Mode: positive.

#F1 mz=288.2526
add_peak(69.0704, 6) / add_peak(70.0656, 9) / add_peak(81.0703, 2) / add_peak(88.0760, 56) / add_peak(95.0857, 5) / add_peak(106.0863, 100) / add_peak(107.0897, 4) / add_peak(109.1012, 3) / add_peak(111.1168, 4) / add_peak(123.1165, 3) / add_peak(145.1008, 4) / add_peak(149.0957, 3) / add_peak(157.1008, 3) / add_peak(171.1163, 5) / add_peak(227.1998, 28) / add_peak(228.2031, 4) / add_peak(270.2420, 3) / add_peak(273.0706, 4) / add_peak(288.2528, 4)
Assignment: Fragments with one fitting formula: 106.0863 C4H12NO2+, 88.0760 C4H10NO+. Formula: undetermined. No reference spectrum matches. tR 47.3 min.

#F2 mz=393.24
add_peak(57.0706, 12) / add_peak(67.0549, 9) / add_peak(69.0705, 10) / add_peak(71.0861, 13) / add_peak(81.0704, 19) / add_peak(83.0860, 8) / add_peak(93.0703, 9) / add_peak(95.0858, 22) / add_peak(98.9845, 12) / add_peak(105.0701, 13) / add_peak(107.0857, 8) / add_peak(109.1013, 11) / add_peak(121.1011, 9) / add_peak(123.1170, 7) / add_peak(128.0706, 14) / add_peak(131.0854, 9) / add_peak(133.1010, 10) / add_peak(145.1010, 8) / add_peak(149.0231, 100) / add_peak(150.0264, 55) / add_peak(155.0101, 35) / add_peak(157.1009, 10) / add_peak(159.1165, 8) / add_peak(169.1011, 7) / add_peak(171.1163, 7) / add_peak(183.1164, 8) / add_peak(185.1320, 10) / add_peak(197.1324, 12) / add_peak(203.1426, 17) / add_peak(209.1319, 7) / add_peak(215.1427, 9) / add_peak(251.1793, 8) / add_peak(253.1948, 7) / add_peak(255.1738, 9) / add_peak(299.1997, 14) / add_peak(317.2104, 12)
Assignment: Fragments with one fitting formula: 171.1163 C13H15+, 169.1011 C13H13+, 159.1165 C12H15+, 157.1009 C12H13+, 145.1010 C11H13+, 133.1010 C10H13+, 131.0854 C10H11+, 128.0706 C6H10NO2+, 123.1170 C9H15+, 109.1013 C8H13+, 107.0857 C8H11+, 105.0701 C8H9+, 95.0858 C7H11+. Formula: undetermined. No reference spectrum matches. tR 47.2 min.

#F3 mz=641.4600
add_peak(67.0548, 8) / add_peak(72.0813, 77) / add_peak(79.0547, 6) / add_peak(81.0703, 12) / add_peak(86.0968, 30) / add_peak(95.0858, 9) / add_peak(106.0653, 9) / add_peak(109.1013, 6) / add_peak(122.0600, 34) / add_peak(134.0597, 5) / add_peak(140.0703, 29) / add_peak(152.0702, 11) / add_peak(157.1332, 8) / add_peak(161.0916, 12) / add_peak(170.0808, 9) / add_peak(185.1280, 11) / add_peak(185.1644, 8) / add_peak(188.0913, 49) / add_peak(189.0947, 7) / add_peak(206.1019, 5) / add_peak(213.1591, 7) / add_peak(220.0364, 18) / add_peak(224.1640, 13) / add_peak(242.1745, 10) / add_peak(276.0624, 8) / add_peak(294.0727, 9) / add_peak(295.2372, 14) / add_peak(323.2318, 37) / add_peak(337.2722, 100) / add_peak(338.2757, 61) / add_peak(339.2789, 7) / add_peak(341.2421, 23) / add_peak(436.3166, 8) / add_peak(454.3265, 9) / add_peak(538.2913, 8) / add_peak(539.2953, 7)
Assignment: Fragments with one fitting formula: 170.0808 C8H12NO3+, 161.0916 C6H13N2O3+, 157.1332 C8H17N2O+, 152.0702 C8H10NO2+, 140.0703 C7H10NO2+, 122.0600 C7H8NO+, 109.1013 C8H13+, 106.0653 C7H8N+, 95.0858 C7H11+. Formula: undetermined. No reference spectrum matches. tR 47.5 min.

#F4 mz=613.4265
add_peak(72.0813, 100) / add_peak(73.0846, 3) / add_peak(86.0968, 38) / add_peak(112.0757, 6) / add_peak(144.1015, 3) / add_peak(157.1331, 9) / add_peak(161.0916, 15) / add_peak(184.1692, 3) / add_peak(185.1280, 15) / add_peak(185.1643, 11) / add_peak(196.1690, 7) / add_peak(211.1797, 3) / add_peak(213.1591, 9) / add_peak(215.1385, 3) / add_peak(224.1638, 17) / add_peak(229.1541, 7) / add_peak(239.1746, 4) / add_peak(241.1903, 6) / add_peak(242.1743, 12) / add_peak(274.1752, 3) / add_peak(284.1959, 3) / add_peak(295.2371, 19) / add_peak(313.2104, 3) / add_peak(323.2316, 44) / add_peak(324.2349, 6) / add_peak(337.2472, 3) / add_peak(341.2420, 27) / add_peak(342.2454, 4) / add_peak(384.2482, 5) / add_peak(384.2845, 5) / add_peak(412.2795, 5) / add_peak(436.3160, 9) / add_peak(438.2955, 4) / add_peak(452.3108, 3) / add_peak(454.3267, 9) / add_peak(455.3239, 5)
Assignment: Fragments with one fitting formula: 161.0916 C6H13N2O3+, 157.1331 C8H17N2O+, 112.0757 C6H10NO+, 86.0968 C5H12N+. Commonly read as 86.0968 (leucine or isoleucine immonium), though other structures fit. Formula: undetermined. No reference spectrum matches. tR 47.5 min.

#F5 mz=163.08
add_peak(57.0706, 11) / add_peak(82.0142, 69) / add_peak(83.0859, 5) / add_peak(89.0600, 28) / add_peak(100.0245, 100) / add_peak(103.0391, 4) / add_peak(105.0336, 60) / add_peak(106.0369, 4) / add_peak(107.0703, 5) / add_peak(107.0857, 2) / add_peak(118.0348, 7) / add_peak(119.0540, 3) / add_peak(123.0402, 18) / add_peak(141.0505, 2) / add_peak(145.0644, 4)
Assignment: Fragments with one fitting formula: 89.0600 C4H9O2+, 83.0859 C6H11+. Commonly read as 89.0600 (polyethylene glycol unit), though other structures fit. Formula: undetermined. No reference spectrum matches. tR 47.9 min.

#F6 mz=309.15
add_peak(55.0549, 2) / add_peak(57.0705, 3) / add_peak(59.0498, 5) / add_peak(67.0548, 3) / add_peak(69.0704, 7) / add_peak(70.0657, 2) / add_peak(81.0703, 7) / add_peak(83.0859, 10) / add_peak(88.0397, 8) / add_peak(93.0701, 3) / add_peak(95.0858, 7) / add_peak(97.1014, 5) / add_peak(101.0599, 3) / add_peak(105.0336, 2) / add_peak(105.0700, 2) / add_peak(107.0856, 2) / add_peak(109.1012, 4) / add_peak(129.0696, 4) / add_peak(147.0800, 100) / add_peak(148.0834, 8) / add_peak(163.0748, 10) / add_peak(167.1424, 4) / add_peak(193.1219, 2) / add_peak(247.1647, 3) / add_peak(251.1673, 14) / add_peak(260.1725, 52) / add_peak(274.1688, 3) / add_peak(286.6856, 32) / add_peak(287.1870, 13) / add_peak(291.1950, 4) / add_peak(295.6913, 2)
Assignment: Fragments with one fitting formula: 95.0858 C7H11+, 88.0397 C3H6NO2+. Formula: undetermined. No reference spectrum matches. tR 47.4 min.

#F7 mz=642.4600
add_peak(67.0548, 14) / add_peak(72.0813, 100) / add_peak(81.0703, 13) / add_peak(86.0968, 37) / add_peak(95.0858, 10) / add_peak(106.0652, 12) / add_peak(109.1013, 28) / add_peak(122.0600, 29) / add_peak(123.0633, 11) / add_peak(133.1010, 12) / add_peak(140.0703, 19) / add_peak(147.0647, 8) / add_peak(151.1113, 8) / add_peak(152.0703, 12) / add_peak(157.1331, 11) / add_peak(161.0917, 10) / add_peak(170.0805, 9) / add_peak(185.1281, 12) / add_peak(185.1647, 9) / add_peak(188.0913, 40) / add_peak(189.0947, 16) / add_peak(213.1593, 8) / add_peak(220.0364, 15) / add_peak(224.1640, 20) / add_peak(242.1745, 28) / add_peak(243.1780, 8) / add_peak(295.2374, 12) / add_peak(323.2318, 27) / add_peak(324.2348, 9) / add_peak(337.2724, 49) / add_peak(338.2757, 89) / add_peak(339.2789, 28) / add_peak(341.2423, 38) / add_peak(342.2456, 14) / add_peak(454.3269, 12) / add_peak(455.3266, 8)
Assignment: Fragments with one fitting formula: 170.0805 C8H12NO3+, 161.0917 C6H13N2O3+, 157.1331 C8H17N2O+, 152.0703 C8H10NO2+, 151.1113 C10H15O+, 147.0647 C6H11O4+, 140.0703 C7H10NO2+, 133.1010 C10H13+, 122.0600 C7H8NO+, 109.1013 C8H13+, 106.0652 C7H8N+, 95.0858 C7H11+. Formula: undetermined. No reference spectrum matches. tR 47.3 min.

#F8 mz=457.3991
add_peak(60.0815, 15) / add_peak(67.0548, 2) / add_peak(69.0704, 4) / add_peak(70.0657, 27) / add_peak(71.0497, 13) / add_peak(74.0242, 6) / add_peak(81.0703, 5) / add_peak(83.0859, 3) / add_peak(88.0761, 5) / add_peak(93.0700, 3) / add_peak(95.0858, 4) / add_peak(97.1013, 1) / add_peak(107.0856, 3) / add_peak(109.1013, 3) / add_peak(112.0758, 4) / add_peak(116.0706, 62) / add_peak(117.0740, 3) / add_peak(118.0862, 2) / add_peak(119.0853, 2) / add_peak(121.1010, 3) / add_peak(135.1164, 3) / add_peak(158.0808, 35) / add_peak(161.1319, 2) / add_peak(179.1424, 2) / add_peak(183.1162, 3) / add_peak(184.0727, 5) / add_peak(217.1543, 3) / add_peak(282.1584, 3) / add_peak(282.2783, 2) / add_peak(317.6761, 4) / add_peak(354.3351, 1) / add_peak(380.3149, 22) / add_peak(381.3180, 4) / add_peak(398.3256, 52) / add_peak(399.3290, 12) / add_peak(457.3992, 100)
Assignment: Fragments with one fitting formula: 158.0808 C7H12NO3+, 135.1164 C10H15+, 116.0706 C5H10NO2+, 112.0758 C6H10NO+, 107.0856 C8H11+, 95.0858 C7H11+. Formula: undetermined. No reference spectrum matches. tR 47.5 min.

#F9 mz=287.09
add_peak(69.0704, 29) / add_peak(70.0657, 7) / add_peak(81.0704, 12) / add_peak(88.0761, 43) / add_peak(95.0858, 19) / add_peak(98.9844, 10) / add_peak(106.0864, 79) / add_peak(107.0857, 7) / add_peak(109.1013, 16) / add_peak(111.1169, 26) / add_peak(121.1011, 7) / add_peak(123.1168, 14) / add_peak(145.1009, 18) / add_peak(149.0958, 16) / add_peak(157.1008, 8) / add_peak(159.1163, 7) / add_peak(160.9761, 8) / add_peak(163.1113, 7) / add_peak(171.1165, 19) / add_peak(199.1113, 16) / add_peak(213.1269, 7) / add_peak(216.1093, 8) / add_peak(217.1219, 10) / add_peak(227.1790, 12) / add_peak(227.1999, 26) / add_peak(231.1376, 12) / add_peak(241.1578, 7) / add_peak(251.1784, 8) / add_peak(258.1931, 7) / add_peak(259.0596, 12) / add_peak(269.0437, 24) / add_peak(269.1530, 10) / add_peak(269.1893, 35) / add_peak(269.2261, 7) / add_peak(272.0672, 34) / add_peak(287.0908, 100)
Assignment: Fragments with one fitting formula: 163.1113 C11H15O+, 159.1163 C12H15+, 157.1008 C12H13+, 149.0958 C10H13O+, 145.1009 C11H13+, 109.1013 C8H13+, 107.0857 C8H11+, 106.0864 C4H12NO2+, 95.0858 C7H11+, 88.0761 C4H10NO+. Formula: undetermined. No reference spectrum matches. tR 47.5 min.

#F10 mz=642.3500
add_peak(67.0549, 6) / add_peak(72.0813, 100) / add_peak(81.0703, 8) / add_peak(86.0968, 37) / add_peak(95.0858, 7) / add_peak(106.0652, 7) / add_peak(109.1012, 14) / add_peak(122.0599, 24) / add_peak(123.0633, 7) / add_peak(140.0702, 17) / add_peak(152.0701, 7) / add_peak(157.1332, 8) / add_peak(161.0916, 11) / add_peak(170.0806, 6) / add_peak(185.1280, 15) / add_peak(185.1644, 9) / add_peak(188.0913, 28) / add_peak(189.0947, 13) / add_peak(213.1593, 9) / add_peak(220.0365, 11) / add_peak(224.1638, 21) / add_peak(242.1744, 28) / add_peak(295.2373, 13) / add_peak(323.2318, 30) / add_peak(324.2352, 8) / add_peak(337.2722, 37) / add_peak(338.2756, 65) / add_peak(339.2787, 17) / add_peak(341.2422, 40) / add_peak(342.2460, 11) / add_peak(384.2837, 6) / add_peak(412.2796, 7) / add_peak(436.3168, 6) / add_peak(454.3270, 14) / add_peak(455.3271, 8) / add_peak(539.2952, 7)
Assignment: Fragments with one fitting formula: 170.0806 C8H12NO3+, 161.0916 C6H13N2O3+, 157.1332 C8H17N2O+, 152.0701 C8H10NO2+, 140.0702 C7H10NO2+, 122.0599 C7H8NO+, 109.1012 C8H13+, 106.0652 C7H8N+, 95.0858 C7H11+, 86.0968 C5H12N+. Commonly read as 86.0968 (leucine or isoleucine immonium), though other structures fit. Formula: undetermined. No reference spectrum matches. tR 47.4 min.

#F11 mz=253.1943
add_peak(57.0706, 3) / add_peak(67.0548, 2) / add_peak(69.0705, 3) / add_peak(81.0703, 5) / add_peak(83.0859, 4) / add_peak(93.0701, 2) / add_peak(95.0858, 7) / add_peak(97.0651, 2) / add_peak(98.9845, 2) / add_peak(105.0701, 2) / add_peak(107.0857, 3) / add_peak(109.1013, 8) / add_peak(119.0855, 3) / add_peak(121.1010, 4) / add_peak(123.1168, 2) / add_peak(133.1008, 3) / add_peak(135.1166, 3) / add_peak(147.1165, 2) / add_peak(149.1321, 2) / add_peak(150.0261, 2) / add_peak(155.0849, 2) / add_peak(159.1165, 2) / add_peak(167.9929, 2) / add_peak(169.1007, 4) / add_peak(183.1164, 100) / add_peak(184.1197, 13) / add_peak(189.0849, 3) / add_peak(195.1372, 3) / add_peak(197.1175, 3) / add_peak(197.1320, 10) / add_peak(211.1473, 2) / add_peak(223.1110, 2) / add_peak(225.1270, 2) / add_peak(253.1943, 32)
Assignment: Fragments with one fitting formula: 109.1013 C8H13+, 95.0858 C7H11+. Formula: undetermined. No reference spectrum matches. tR 47.3 min.

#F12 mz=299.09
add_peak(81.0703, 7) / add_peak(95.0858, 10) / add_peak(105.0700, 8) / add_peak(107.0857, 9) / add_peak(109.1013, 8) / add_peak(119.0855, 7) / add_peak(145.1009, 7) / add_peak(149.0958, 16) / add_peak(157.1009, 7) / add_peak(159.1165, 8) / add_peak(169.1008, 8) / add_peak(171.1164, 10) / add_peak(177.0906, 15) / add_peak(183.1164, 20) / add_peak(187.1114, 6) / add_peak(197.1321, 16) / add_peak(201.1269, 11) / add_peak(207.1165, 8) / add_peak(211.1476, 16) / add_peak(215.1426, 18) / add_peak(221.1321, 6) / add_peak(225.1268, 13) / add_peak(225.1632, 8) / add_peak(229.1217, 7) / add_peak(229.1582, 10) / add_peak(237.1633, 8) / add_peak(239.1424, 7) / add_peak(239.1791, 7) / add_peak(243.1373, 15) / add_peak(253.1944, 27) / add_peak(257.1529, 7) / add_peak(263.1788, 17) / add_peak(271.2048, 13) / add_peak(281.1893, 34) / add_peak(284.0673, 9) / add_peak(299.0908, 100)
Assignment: Fragments with one fitting formula: 171.1164 C13H15+, 169.1008 C13H13+, 159.1165 C12H15+, 157.1009 C12H13+, 149.0958 C10H13O+, 145.1009 C11H13+, 119.0855 C9H11+, 109.1013 C8H13+, 107.0857 C8H11+, 105.0700 C8H9+, 95.0858 C7H11+. Formula: undetermined. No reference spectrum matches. tR 47.6 min.

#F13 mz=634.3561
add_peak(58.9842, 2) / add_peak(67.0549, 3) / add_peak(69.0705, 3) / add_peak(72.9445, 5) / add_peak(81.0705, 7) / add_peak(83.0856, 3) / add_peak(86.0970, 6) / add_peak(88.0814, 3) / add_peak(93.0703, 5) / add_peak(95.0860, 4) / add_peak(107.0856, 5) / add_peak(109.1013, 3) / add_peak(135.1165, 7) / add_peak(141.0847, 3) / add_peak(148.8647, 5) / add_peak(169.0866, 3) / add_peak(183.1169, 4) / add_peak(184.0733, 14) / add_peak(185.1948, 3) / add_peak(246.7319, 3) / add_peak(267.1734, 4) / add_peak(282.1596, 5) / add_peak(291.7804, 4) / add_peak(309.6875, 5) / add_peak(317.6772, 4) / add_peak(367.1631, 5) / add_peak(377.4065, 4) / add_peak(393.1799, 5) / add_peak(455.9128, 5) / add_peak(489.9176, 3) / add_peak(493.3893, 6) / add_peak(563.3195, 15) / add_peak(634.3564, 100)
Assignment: Fragments with one fitting formula: 135.1165 C10H15+, 109.1013 C8H13+, 107.0856 C8H11+, 83.0856 C6H11+. Formula: undetermined. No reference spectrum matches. tR 47.6 min.

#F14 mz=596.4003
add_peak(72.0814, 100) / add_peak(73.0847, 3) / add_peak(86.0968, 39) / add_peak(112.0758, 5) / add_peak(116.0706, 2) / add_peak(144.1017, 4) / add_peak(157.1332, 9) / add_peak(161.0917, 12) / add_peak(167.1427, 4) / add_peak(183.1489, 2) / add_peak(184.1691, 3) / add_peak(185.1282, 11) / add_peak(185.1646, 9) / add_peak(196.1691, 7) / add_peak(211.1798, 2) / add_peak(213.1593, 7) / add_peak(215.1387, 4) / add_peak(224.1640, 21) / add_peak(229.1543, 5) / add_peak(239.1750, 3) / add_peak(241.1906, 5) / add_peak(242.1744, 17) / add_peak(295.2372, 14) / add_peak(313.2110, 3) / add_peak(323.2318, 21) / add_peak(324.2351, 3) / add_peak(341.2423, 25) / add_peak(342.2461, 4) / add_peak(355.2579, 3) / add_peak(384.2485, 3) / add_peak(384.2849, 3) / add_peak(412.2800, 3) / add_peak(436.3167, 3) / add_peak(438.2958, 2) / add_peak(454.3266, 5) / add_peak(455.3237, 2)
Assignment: Fragments with one fitting formula: 161.0917 C6H13N2O3+, 157.1332 C8H17N2O+. Formula: undetermined. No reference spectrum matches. tR 47.4 min.

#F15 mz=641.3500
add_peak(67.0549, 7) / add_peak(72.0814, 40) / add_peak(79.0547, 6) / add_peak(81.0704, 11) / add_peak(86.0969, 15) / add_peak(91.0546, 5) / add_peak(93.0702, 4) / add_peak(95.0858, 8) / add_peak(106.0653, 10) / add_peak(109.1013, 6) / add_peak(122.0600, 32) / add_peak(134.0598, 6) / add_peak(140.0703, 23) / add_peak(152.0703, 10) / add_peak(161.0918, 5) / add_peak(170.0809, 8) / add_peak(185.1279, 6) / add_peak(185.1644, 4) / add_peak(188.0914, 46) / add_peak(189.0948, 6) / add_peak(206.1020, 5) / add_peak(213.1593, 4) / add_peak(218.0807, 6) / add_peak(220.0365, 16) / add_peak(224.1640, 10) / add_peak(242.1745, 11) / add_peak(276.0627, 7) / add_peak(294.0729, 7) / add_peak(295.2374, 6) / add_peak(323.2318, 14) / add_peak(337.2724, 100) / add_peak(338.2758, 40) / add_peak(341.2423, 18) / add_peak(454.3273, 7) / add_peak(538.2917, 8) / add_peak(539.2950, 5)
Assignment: Fragments with one fitting formula: 170.0809 C8H12NO3+, 152.0703 C8H10NO2+, 140.0703 C7H10NO2+, 122.0600 C7H8NO+, 109.1013 C8H13+, 106.0653 C7H8N+, 95.0858 C7H11+. Formula: undetermined. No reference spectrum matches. tR 47.4 min.

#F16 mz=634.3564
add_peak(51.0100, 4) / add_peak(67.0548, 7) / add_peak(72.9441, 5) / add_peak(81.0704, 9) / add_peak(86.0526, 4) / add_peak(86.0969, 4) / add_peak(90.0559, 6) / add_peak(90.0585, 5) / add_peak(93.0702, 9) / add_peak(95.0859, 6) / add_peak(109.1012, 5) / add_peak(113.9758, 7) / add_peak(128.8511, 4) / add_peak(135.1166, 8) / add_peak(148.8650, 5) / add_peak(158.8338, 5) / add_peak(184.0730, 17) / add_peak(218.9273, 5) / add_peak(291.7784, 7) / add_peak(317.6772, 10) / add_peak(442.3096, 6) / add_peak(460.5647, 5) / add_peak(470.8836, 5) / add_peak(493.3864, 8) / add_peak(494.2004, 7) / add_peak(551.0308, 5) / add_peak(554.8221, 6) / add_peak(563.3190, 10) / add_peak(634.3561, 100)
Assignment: Fragments with one fitting formula: 135.1166 C10H15+, 109.1012 C8H13+, 95.0859 C7H11+, 93.0702 C7H9+. Formula: undetermined. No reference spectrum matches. tR 47.2 min.

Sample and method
Species: Aspergillus wentii
MS platform: Q Exactive
Title: FAC-MS A terreus
